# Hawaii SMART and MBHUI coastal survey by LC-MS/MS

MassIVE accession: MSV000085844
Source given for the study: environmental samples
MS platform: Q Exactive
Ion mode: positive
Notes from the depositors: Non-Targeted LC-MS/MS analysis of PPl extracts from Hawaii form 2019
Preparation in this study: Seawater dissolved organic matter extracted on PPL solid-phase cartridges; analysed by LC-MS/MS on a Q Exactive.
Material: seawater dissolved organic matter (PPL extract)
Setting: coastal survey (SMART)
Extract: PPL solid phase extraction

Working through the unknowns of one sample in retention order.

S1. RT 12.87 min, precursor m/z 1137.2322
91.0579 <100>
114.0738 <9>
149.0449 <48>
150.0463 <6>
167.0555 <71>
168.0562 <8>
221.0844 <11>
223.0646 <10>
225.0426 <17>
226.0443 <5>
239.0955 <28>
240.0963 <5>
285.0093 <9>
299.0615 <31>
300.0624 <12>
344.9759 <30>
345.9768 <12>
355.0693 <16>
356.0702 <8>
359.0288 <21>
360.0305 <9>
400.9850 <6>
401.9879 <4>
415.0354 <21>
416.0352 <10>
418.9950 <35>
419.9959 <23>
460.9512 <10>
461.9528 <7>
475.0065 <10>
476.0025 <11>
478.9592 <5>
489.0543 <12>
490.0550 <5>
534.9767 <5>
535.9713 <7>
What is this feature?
Reads as siloxane background ion. Estimated probability 0.95.

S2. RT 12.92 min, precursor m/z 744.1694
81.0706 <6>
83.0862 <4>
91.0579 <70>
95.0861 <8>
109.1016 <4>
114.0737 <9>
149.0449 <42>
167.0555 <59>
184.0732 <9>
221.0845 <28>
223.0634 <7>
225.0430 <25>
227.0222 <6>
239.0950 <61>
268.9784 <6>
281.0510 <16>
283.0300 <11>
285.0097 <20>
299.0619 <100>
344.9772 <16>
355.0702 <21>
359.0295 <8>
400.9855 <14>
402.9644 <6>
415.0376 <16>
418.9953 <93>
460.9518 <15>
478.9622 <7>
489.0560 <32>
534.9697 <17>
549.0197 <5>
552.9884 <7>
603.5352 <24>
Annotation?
Fragments with one fitting formula: 149.0449 C5H9O5+, 95.0861 C7H11+.

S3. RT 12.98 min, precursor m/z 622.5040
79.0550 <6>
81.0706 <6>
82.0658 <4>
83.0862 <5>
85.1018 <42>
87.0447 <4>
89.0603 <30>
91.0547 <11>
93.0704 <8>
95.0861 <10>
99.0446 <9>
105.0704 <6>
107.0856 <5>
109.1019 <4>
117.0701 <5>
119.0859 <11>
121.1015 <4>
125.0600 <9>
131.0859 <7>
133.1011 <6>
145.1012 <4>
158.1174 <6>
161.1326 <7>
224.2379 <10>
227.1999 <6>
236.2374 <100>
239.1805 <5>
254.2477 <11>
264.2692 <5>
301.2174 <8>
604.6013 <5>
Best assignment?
Ion formula probably C37H68NO6+. A better scan would help confirm this. Estimated probability 0.80.
Assigned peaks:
- m/z 301.2174 C20H29O2+
- m/z 264.2692 C18H34N+
- m/z 254.2477 C16H32NO+
- m/z 239.1805 C18H23+
- m/z 236.2374 C16H30N+
- m/z 224.2379 C15H30N+
- m/z 161.1326 C12H17+
- m/z 158.1174 C8H16NO2+
- m/z 145.1012 C11H13+
- m/z 133.1011 C10H13+
- m/z 131.0859 C10H11+
- m/z 125.0600 C7H9O2+
- m/z 121.1015 C9H13+
- m/z 119.0859 C9H11+
- m/z 117.0701 C9H9+
- m/z 109.1019 C8H13+
- m/z 107.0856 C8H11+
- m/z 105.0704 C8H9+
- m/z 99.0446 C5H7O2+
- m/z 95.0861 C7H11+
- m/z 93.0704 C7H9+
- m/z 91.0547 C7H7+
- m/z 87.0447 C4H7O2+
- m/z 85.1018 C6H13+
- m/z 83.0862 C6H11+
- m/z 81.0706 C6H9+
- m/z 79.0550 C6H7+

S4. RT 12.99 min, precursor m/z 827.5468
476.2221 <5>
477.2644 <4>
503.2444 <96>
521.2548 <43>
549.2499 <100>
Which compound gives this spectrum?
Ion formula probably C53H71N4O4+. Estimated probability 0.66.
Chance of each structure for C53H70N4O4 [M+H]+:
- C=Cc1c(C)c2cc3nc(c4c5[nH]c(cc6nc(cc1[nH]2)C(C)=C6CC)c(C)c5C(=O)C4=O)C(CCC(=O)OCC=C(C)CCCC(C)CCCC(C)CCCC(C)C)C3C (in silico) (0.08)
- C=Cc1c(C)c2cc3nc(c4c5[nH]c(cc6nc(cc1[nH]2)C(C=O)=C6CC)c(C)c5C(=O)C4)C(CCC(=O)OCC=C(C)CCCC(C)CCCC(C)CCCC(C)C)C3C (in silico) (0.07)
- other (0.85)
Assigned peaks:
- m/z 549.2499 C33H33N4O4+
- m/z 521.2548 C32H33N4O3+
- m/z 503.2444 C32H31N4O2+

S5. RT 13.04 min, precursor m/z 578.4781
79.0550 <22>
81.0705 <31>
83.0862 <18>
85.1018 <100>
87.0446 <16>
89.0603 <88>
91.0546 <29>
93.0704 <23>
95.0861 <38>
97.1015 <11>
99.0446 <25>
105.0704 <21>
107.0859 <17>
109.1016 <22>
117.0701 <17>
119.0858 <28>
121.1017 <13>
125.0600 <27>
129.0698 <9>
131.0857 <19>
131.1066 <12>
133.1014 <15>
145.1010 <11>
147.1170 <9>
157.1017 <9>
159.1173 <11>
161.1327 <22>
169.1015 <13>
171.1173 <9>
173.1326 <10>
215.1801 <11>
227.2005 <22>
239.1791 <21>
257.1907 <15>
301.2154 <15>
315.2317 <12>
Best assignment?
Ion formula probably C35H64NO5+.
Assigned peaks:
- m/z 257.1907 C18H25O+
- m/z 239.1791 C18H23+
- m/z 227.2005 C14H27O2+
- m/z 215.1801 C16H23+
- m/z 173.1326 C13H17+
- m/z 171.1173 C13H15+
- m/z 169.1015 C13H13+
- m/z 161.1327 C12H17+
- m/z 159.1173 C12H15+
- m/z 157.1017 C12H13+
- m/z 147.1170 C11H15+
- m/z 145.1010 C11H13+
- m/z 133.1014 C10H13+
- m/z 131.1066 C7H15O2+
- m/z 131.0857 C10H11+
- m/z 129.0698 C10H9+
- m/z 125.0600 C7H9O2+
- m/z 121.1017 C9H13+
- m/z 119.0858 C9H11+
- m/z 117.0701 C9H9+
- m/z 109.1016 C8H13+
- m/z 107.0859 C8H11+
- m/z 105.0704 C8H9+
- m/z 99.0446 C5H7O2+
- m/z 97.1015 C7H13+
- m/z 95.0861 C7H11+
- m/z 93.0704 C7H9+
- m/z 91.0546 C7H7+
- m/z 87.0446 C4H7O2+
- m/z 85.1018 C6H13+
- m/z 83.0862 C6H11+
- m/z 81.0705 C6H9+
- m/z 79.0550 C6H7+

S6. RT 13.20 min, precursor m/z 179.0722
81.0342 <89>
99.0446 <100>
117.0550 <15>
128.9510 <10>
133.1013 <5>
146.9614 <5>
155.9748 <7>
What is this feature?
Fragments with one fitting formula: 117.0550 C5H9O3+, 99.0446 C5H7O2+, 81.0342 C5H5O+.

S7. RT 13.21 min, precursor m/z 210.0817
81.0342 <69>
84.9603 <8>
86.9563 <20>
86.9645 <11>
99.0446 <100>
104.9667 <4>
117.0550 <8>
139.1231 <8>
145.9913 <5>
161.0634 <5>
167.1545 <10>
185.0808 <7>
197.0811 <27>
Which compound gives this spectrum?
Fragments with one fitting formula: 117.0550 C5H9O3+.

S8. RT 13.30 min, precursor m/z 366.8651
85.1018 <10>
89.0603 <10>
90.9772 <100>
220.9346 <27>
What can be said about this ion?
Reads as inorganic or metal-containing ion. Estimated probability 0.80.

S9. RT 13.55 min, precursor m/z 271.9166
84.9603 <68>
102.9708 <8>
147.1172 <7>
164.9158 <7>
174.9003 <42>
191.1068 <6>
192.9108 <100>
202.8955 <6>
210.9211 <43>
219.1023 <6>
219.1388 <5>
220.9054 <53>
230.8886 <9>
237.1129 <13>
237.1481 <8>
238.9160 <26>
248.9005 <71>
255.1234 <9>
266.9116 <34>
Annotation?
Reads as inorganic or metal-containing ion. Estimated probability 0.80.

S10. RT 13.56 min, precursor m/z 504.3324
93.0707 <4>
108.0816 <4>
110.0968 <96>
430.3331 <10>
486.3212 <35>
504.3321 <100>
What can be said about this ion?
Likely formula C29H45NO6 ([M+H]+, ion C29H46NO6+). Estimated probability 0.89.
Assigned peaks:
- m/z 504.3321 precursor
- m/z 430.3331 C27H44NO3+ (loss of C2H2O3)
- m/z 110.0968 C7H12N+
- m/z 108.0816 C7H10N+
- m/z 93.0707 C7H9+

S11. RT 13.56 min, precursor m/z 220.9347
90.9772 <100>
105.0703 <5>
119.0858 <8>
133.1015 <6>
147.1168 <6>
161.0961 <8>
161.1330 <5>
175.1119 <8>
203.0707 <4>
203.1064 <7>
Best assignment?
Unknown.

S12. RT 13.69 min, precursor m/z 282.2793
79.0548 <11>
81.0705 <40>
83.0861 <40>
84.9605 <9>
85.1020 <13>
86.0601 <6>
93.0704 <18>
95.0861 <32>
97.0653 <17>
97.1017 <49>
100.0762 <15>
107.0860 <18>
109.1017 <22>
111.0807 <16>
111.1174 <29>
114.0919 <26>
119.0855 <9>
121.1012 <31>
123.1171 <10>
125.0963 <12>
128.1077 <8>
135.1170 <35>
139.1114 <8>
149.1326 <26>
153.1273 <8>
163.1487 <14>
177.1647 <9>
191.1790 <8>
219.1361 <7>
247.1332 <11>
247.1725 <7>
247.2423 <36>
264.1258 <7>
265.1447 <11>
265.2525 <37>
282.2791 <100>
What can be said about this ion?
Tentatively the lipid FA 18:1 amide (C18H35NO, [M+H]+). Estimated probability 0.52.
Assigned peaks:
- m/z 282.2791 precursor
- m/z 265.2525 C18H33O+ (loss of NH3)
- m/z 247.2423 C18H31+ (loss of H2O + NH3)
- m/z 153.1273 C10H17O+
- m/z 149.1326 C11H17+
- m/z 139.1114 C9H15O+
- m/z 135.1170 C10H15+
- m/z 128.1077 C7H14NO+
- m/z 125.0963 C8H13O+
- m/z 123.1171 C9H15+
- m/z 121.1012 C9H13+
- m/z 119.0855 C9H11+
- m/z 114.0919 C6H12NO+
- m/z 111.1174 C8H15+
- m/z 111.0807 C7H11O+
- m/z 109.1017 C8H13+
- m/z 107.0860 C8H11+
- m/z 100.0762 C5H10NO+
- m/z 97.1017 C7H13+
- m/z 97.0653 C6H9O+
- m/z 95.0861 C7H11+
- m/z 93.0704 C7H9+
- m/z 86.0601 C4H8NO+
- m/z 85.1020 C6H13+
- m/z 83.0861 C6H11+
- m/z 81.0705 C6H9+
- m/z 79.0548 C6H7+

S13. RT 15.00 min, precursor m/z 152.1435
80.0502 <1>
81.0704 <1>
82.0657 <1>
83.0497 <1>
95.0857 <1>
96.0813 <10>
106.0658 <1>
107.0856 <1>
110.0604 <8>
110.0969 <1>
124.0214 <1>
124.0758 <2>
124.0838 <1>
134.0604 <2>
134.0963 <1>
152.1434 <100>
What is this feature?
The ion is C10H18N+.
